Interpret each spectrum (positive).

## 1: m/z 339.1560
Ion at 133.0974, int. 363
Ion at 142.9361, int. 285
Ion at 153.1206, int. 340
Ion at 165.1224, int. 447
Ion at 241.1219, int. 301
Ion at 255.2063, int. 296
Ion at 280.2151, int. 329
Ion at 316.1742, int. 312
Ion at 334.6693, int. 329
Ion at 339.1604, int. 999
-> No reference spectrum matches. No formula scored well. Small ions: 165.1224 C6H17N2O3+. Retention 6.4 min.

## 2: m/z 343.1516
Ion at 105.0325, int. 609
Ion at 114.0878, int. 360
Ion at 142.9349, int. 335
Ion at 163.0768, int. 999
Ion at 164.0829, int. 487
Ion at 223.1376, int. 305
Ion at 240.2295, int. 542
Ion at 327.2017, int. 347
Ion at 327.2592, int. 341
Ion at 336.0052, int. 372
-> Composition C20H23O5+; not identified further. This scan alone may not settle the call. Much of the strong signal is not assigned to this ion. Retention 6.4 min.

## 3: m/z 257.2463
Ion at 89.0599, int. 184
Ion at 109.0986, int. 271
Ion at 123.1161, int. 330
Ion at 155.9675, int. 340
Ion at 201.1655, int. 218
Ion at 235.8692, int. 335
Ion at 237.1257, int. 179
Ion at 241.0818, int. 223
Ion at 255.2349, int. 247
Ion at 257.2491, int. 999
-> Tentative composition C16H33O2+. This scan alone may not settle the call. Much of the strong signal is not assigned to this ion. Retention 6.1 min.

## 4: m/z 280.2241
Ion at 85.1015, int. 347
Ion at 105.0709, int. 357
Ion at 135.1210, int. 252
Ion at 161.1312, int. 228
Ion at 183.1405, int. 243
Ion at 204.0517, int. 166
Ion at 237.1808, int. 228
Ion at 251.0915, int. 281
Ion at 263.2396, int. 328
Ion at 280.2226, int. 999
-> Composition C15H31NNaO2+; not identified further. Another ion of the same compound would help confirm this. Retention 5.8 min.

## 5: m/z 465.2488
Ion at 143.0372, int. 57
Ion at 384.8236, int. 68
Ion at 385.2913, int. 999 C20H42NaO5+ loss of SO3
Ion at 386.2920, int. 288
Ion at 386.3346, int. 81
Ion at 387.3063, int. 69
Ion at 415.2787, int. 65
Ion at 417.1564, int. 60
Ion at 453.9051, int. 60
Ion at 465.2496, int. 128 C20H42NaO8S+ (precursor)
-> [M+Na]+ of C20H42O8S; a weak lead is CCCCCCCCCCCCOCCOCCOCCOCCOS(=O)(=O)O or something close to it. Likely class: Organic sulfuric acids and derivatives. Another ion of the same compound would help confirm this. Retention 6.4 min.

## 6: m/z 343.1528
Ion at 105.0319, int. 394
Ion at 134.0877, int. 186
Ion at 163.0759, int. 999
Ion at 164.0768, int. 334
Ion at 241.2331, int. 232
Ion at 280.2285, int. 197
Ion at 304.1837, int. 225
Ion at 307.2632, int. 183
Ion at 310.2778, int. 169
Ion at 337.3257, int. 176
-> Tentatively Di(propylene glycol) dibenzoate, CC(COCC(C)OC(=O)c1ccccc1)OC(=O)c1ccccc1 (C20H22O5, [M+H]+). Much of the strong signal is not assigned to this ion. Retention 6.3 min.

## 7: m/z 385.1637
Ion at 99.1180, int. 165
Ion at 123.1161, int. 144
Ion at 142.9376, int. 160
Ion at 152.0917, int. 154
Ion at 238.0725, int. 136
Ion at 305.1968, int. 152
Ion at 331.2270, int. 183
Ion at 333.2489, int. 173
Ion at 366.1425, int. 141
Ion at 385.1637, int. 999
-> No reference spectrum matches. No formula scored well. Precursor loses HPO3 to 305.1968. Small ions: 99.1180 C7H15+. Retention 6.0 min.

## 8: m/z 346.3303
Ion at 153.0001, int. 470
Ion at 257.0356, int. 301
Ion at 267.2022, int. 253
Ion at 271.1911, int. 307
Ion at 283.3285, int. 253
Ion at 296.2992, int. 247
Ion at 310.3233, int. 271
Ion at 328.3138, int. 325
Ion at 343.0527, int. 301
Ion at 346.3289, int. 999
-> Composition C20H44NO3+; not identified further. This scan alone may not settle the call. Much of the strong signal is not assigned to this ion. Retention 6.0 min.

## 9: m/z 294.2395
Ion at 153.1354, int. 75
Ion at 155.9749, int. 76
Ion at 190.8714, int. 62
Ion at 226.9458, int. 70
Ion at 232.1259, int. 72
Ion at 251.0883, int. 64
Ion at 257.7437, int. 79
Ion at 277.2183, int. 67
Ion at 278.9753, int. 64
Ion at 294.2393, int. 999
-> Composition C16H33NNaO2+; not identified further. Another ion of the same compound would help confirm this. Retention 6.2 min.

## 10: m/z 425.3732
Ion at 113.9753, int. 28
Ion at 191.1791, int. 29
Ion at 205.7876, int. 30
Ion at 316.0752, int. 31
Ion at 322.3088, int. 999 C21H40NO+
Ion at 322.3795, int. 33
Ion at 323.3141, int. 215
Ion at 324.3168, int. 34
Ion at 349.2935, int. 38
Ion at 425.3709, int. 332 C25H49N2O3+ (precursor)
-> C25H49N2O3+; most likely C25H48N2O3 as [M+H]+. No structure assigned. This scan alone may not settle the call. Retention 6.1 min.
Possible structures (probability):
CCCCCCCCC=CCCCCCCCC(=O)NCCC[N+](C)(C)CC(=O)[O-] as [M+H]+: 0.14
CCCCCCCCC=CCCCCCCCC(=O)NCCC[N+](C)(C)CC(=O)O as [M]+: 0.06
none of these: 0.80

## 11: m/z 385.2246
Ion at 85.1070, int. 111
Ion at 133.0860, int. 137 C6H13O3+
Ion at 142.9349, int. 106
Ion at 151.0950, int. 535 C6H15O4+
Ion at 199.2052, int. 111 C13H27O+
Ion at 255.2330, int. 111 C16H31O2+
Ion at 305.2677, int. 999 C17H37O4+ loss of SO3
Ion at 306.2793, int. 385
Ion at 325.1498, int. 179
Ion at 383.2597, int. 118
-> [M+H]+ of C17H36O7S; a weak lead is 2-[2-(2-undecoxyethoxy)ethoxy]ethyl hydrogen sulfate, CCCCCCCCCCCOCCOCCOCCOS(=O)(=O)O or something close to it. This scan alone may not settle the call. Retention 6.0 min.
Possible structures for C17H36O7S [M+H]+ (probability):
2-[2-(2-undecoxyethoxy)ethoxy]ethyl hydrogen sulfate, CCCCCCCCCCCOCCOCCOCCOS(=O)(=O)O: 0.57
none of these: 0.43

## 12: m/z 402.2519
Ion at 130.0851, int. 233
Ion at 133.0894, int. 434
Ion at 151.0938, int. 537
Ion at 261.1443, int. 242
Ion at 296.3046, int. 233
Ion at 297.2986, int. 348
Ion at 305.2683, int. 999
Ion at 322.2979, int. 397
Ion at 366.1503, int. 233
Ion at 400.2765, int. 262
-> Tentative composition C17H40NO7S+. This scan alone may not settle the call. Much of the strong signal is not assigned to this ion. Retention 6.1 min.

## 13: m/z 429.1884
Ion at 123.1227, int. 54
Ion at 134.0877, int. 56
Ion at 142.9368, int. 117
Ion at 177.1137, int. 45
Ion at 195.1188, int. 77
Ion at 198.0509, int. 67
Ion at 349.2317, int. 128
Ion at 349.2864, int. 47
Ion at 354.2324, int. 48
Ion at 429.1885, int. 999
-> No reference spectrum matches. No formula scored well. Precursor loses SO3 to 349.2317. Retention 6.0 min.

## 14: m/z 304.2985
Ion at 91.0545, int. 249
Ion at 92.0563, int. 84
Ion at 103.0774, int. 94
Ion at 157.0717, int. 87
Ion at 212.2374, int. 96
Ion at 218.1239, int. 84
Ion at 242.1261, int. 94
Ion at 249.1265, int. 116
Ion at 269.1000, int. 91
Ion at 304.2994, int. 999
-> Composition C21H38N+; not identified further. This scan alone may not settle the call. Retention 5.8 min.

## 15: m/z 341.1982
Ion at 93.0681, int. 121
Ion at 107.0713, int. 999 C4H11O3+
Ion at 130.0783, int. 113
Ion at 187.0275, int. 166 C4H11O6S+
Ion at 255.2318, int. 128
Ion at 261.2446, int. 126
Ion at 262.2428, int. 96
Ion at 300.6851, int. 130
Ion at 324.3672, int. 92
Ion at 339.2745, int. 109
-> [M+H]+ of C15H32O6S; a weak lead is 2-(2-undecoxyethoxy)ethyl hydrogen sulfate, CCCCCCCCCCCOCCOCCOS(=O)(=O)O or something close to it. This scan alone may not settle the call. Retention 6.0 min.
Possible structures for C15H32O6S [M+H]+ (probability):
2-(2-undecoxyethoxy)ethyl hydrogen sulfate, CCCCCCCCCCCOCCOCCOS(=O)(=O)O: 0.54
none of these: 0.46

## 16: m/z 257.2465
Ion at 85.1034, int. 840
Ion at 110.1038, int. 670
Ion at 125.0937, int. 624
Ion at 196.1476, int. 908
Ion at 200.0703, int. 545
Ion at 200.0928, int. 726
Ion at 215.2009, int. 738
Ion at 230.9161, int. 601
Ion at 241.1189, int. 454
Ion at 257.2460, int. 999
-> Tentative composition C16H33O2+. This scan alone may not settle the call. Much of the strong signal is not assigned to this ion. Retention 6.1 min.

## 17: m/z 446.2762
Ion at 89.0597, int. 87 C4H9O2+
Ion at 113.1301, int. 102
Ion at 195.1185, int. 147 C12H19S+
Ion at 272.1283, int. 83
Ion at 349.2951, int. 999 C19H41O5+ loss of H3NO3S
Ion at 350.2968, int. 322
Ion at 366.3143, int. 190
Ion at 381.2287, int. 94 C18H37O6S+ loss of CH7NO2
Ion at 406.1292, int. 89
Ion at 408.2879, int. 86
-> [M+NH4]+ of C19H40O8S; a weak lead is CCCCCCCCCCCOCCOCCOCCOCCOS(=O)(=O)O or something close to it. This scan alone may not settle the call. Retention 6.1 min.
Possible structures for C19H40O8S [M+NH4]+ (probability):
CCCCCCCCCCCOCCOCCOCCOCCOS(=O)(=O)O: 0.50
none of these: 0.50

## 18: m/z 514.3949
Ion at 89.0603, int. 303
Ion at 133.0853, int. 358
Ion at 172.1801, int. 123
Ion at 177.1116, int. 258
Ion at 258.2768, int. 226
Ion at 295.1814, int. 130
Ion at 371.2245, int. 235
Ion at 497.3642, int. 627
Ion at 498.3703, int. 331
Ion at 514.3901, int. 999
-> Tentative composition C25H56NO9+. This scan alone may not settle the call. Retention 5.8 min.

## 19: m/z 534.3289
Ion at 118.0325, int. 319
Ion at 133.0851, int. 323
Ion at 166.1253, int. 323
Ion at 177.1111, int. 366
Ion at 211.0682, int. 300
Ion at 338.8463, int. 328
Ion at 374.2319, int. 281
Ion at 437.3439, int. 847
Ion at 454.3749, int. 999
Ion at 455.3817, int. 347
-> Tentative composition C23H52NO10S+. This scan alone may not settle the call. Retention 6.2 min.

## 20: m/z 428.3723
Ion at 99.0438, int. 64 C5H7O2+
Ion at 120.1324, int. 70
Ion at 121.1018, int. 57 C9H13+
Ion at 123.0764, int. 59
Ion at 155.0974, int. 67
Ion at 309.2792, int. 999 C20H37O2+
Ion at 309.3382, int. 60
Ion at 310.2809, int. 281
Ion at 426.3530, int. 142
Ion at 428.3736, int. 759 C25H50NO4+ (precursor)
-> Tentative composition C25H50NO4+. Retention 6.4 min.

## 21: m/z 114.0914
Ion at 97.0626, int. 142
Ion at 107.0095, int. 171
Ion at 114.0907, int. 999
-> Tentative composition C6H12NO+. This scan alone may not settle the call. Retention 6.4 min.

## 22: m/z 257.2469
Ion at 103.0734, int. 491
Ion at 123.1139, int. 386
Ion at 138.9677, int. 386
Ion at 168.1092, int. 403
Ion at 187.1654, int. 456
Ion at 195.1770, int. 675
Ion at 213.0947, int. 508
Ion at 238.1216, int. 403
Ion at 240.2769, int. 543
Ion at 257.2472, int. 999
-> Tentative composition C16H33O2+. This scan alone may not settle the call. Much of the strong signal is not assigned to this ion. Retention 6.0 min.

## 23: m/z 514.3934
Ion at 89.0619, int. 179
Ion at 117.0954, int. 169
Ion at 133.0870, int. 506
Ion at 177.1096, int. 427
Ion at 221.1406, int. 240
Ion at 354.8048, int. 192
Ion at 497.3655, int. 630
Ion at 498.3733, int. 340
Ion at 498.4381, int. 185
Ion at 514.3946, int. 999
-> Tentative composition C25H56NO9+. This scan alone may not settle the call. Retention 5.8 min.

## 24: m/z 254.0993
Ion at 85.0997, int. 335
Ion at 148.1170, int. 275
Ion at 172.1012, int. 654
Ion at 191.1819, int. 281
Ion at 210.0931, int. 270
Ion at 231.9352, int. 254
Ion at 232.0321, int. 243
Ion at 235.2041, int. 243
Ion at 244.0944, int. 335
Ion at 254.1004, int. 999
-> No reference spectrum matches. No formula scored well. Small ions: 85.0997 C6H13+. Retention 5.8 min.

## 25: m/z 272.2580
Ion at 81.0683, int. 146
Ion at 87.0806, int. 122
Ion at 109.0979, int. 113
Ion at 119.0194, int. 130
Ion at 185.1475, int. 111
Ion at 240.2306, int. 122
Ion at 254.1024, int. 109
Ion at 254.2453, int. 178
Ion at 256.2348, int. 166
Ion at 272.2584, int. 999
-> C16H34NO2+; most likely C16H33NO2 as [M+H]+. No structure assigned. Retention 6.2 min.

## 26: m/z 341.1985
Ion at 85.1015, int. 62 C6H13+
Ion at 86.9619, int. 36
Ion at 89.0595, int. 71 C4H9O2+
Ion at 96.0683, int. 34
Ion at 107.0701, int. 999 C4H11O3+
Ion at 108.0721, int. 49
Ion at 187.0256, int. 119 C4H11O6S+
Ion at 189.0194, int. 34
Ion at 240.2329, int. 43
Ion at 261.2418, int. 163 C15H33O3+ loss of SO3
-> [M+H]+ of C15H32O6S; a weak lead is 2-(2-undecoxyethoxy)ethyl hydrogen sulfate, CCCCCCCCCCCOCCOCCOS(=O)(=O)O or something close to it. Likely class: Organic sulfuric acids and derivatives. Retention 5.9 min.
Possible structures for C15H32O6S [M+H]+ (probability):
2-(2-undecoxyethoxy)ethyl hydrogen sulfate, CCCCCCCCCCCOCCOCCOS(=O)(=O)O: 0.56
none of these: 0.44

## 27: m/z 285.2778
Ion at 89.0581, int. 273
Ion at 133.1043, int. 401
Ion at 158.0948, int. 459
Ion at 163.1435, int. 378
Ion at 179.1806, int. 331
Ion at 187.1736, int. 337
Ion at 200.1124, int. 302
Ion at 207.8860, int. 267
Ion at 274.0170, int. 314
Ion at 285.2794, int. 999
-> Tentative composition C18H37O2+. This scan alone may not settle the call. Much of the strong signal is not assigned to this ion. Retention 5.9 min.

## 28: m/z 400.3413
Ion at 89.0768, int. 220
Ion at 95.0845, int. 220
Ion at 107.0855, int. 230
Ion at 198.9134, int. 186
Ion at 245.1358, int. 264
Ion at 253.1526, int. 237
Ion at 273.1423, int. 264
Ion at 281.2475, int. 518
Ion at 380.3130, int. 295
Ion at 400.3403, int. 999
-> Tentative composition C23H46NO4+. Much of the strong signal is not assigned to this ion. Retention 5.9 min.

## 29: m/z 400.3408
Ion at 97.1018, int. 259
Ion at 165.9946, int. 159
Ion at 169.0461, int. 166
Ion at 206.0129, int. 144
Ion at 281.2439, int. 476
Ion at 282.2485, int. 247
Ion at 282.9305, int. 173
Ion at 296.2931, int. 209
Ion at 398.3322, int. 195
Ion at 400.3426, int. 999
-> Tentative composition C23H46NO4+. This scan alone may not settle the call. Much of the strong signal is not assigned to this ion. Retention 5.9 min.

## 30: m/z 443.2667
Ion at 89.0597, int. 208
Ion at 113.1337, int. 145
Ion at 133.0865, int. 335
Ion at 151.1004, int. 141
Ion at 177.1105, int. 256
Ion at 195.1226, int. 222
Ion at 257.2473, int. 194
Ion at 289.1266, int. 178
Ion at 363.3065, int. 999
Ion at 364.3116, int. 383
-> Tentative composition C20H43O8S+. This scan alone may not settle the call. Retention 6.4 min.

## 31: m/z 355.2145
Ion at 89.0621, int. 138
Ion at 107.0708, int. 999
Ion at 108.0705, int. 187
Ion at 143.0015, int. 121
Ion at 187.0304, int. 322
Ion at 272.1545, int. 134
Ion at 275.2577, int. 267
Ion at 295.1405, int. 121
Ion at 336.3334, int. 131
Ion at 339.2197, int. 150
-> Tentative composition C16H35O6S+. Retention 6.3 min.

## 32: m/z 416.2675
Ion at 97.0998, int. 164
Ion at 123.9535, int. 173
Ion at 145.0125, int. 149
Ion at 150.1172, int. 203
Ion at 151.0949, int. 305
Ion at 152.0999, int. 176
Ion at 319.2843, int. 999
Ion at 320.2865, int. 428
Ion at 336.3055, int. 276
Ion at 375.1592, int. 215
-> Composition C18H42NO7S+; not identified further. This scan alone may not settle the call. Much of the strong signal is not assigned to this ion. Retention 6.4 min.

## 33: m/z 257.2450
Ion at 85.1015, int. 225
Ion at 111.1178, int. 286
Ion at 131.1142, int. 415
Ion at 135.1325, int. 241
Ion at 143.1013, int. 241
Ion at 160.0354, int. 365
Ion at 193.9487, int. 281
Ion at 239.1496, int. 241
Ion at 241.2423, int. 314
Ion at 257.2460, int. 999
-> Tentative composition C16H33O2+. This scan alone may not settle the call. Much of the strong signal is not assigned to this ion. Retention 6.4 min.

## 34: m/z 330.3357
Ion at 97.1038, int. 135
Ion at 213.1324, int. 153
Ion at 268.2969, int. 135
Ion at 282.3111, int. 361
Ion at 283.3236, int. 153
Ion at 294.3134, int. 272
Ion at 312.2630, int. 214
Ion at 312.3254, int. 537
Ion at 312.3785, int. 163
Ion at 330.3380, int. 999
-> Tentative composition C20H44NO2+. Retention 6.3 min.

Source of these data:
Source: Homo sapiens
Acquired on: maXis
Material: skin swab, Face
Method: C18 positive ESI, maXis Q-TOF
Clinical group: healthy
Time: week 0
Treatment: personal products before study
Project: BP-Microbiome Skin samples 12 volunteers
